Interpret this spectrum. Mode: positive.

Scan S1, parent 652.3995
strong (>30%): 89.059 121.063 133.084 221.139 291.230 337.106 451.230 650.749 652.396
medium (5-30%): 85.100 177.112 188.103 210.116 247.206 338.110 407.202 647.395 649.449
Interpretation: Small ions: 89.059 C4H9O2+. Often a marker: 89.059 (polyethylene glycol unit); isomers are possible. tR 364 s.

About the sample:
Sample origin: Homo sapiens
Instrument: maXis
Preparation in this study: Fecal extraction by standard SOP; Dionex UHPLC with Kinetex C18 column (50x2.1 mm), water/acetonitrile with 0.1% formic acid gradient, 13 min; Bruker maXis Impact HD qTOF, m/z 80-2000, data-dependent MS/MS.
Run details: material: feces
Project: Danone fermentation study
